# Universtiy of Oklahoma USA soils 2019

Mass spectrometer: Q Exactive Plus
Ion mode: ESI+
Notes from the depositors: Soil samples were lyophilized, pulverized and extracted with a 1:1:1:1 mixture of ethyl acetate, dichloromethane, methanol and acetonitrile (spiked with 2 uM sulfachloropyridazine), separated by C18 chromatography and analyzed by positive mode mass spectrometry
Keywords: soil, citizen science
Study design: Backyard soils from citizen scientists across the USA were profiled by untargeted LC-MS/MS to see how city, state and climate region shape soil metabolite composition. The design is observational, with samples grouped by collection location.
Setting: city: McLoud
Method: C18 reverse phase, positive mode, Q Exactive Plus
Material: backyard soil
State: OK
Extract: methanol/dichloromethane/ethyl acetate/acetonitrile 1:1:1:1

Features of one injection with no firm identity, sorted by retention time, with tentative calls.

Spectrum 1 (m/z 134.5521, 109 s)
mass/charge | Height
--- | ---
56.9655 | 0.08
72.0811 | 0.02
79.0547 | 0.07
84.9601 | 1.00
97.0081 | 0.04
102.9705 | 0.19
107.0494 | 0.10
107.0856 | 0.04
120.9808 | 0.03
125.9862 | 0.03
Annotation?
No annotation.

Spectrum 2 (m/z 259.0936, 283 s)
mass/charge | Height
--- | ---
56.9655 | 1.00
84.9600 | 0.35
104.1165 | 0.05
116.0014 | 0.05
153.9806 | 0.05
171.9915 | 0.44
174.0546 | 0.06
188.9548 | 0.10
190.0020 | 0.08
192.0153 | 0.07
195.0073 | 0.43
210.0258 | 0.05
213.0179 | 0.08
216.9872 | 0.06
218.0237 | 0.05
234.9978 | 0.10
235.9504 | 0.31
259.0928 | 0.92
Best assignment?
Probably not a sample metabolite as such: calcium adduct ion, CaC7H20N2O4Na+.

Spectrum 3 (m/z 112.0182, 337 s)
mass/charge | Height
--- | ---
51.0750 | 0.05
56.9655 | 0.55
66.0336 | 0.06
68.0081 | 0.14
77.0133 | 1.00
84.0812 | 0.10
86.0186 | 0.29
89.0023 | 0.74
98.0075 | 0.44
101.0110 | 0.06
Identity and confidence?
No annotation.

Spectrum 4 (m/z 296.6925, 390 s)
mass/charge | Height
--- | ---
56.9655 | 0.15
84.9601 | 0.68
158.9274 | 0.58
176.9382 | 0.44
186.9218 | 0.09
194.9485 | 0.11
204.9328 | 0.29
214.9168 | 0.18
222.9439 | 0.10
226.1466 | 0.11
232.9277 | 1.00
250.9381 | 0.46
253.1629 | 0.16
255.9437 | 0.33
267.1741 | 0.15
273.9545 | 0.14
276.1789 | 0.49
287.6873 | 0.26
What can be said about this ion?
Likely inorganic or metal-containing ion.

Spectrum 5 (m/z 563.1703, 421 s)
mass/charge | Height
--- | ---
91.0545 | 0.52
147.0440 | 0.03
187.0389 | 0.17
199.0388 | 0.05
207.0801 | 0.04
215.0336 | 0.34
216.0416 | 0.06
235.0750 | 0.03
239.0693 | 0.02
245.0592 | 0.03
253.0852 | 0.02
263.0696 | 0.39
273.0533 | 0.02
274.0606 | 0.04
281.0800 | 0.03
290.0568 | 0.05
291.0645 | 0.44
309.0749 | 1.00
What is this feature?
Likely formula C34H26O8 ([M+H]+, ion C34H27O8+). Likely class: Benzene and substituted derivatives.
Ranked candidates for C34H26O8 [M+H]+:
- Vialinin A, O=C(Cc1ccccc1)Oc1c(OC(=O)Cc2ccccc2)c(-c2ccc(O)cc2)c(O)c(O)c1-c1ccc(O)cc1: 0.30
- Ganbajunin E, O=C(Cc1ccccc1)Oc1c(O)c(-c2ccc(O)cc2)c(OC(=O)Cc2ccccc2)c(O)c1-c1ccc(O)cc1: 0.13
- none of these: 0.57
Peaks:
- 91.0545 = C7H7+
- 187.0389 = C11H7O3+
- 199.0388 = C12H7O3+
- 215.0336 = C12H7O4+
- 263.0696 = C17H11O3+
- 291.0645 = C18H11O4+
- 309.0749 = C18H13O5+

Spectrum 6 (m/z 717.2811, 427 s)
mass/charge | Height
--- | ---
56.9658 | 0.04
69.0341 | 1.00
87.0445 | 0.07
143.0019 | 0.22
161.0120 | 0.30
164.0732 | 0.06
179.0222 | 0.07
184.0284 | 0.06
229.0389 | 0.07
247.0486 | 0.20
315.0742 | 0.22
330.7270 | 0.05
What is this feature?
Small ions: 87.0445 C4H7O2+, 69.0341 C4H5O+.

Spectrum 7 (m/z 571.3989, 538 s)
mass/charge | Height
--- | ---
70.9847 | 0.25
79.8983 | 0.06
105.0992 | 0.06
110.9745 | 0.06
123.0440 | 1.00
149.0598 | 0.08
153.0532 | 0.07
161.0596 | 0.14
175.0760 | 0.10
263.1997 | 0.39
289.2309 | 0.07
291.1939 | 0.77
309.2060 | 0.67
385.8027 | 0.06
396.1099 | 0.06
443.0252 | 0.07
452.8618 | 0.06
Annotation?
Ion formula probably C35H55O6+. Another ion of the same compound would help confirm this.
Peaks:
- 123.0440 = C7H7O2+
- 149.0598 = C9H9O2+
- 161.0596 = C10H9O2+
- 175.0760 = C11H11O2+
- 309.2060 = C18H29O4+

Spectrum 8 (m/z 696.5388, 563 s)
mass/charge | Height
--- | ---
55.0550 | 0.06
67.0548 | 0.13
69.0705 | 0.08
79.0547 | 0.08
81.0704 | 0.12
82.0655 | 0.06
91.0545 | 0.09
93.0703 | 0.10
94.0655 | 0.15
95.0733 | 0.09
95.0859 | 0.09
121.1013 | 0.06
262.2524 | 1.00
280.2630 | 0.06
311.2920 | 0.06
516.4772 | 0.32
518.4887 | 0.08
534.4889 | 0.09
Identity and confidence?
A weak lead: HexCer 34:3;O2, C40H73NO8, [M+H]+.
Peaks:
- 55.0550 = C4H7+
- 67.0548 = C5H7+
- 69.0705 = C5H9+
- 79.0547 = C6H7+
- 81.0704 = C6H9+
- 82.0655 = C5H8N+
- 91.0545 = C7H7+
- 93.0703 = C7H9+
- 94.0655 = C6H8N+
- 95.0859 = C7H11+
- 121.1013 = C9H13+
- 262.2524 = C18H32N+
- 280.2630 = C18H34NO+
- 516.4772 = C34H62NO2+
- 534.4889 = C34H64NO3+

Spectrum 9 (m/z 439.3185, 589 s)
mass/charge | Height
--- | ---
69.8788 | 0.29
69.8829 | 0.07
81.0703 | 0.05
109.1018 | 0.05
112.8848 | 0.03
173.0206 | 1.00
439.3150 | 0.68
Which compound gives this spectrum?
Formula candidates: C22H48O6P+, score 0.17. Small ions: 109.1018 C8H13+, 81.0703 C6H9+.

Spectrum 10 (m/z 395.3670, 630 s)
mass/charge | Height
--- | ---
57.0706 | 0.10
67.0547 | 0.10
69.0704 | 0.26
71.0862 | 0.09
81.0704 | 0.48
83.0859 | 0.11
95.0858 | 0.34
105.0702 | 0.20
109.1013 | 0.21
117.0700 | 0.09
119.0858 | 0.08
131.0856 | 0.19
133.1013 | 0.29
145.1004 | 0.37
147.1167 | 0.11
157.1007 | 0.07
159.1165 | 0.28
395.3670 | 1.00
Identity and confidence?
Likely formula C29H50O2 ([M+H-2H2O]+, ion C29H47+). Likely class: Steroids and steroid derivatives.
Peaks:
- 57.0706 = C4H9+
- 67.0547 = C5H7+
- 69.0704 = C5H9+
- 71.0862 = C5H11+
- 81.0704 = C6H9+
- 83.0859 = C6H11+
- 95.0858 = C7H11+
- 105.0702 = C8H9+
- 109.1013 = C8H13+
- 117.0700 = C9H9+
- 119.0858 = C9H11+
- 131.0856 = C10H11+
- 133.1013 = C10H13+
- 145.1004 = C11H13+
- 147.1167 = C11H15+
- 157.1007 = C12H13+
- 159.1165 = C12H15+
- 395.3670 = C29H47+ (precursor)

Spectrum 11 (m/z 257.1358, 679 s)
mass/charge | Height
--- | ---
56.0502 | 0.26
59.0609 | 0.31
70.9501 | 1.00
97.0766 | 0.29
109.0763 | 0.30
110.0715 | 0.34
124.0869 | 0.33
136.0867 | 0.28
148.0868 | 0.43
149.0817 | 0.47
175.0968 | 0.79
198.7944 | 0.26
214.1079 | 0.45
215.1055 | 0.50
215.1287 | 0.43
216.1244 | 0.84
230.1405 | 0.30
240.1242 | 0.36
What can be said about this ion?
Small ions: 148.0868 C8H10N3+, 136.0867 C7H10N3+, 124.0869 C6H10N3+, 110.0715 C5H8N3+, 109.0763 C6H9N2+, 59.0609 C2H7N2+, 56.0502 C3H6N+. Often a marker: 110.0715 (histidine immonium); isomers are possible.
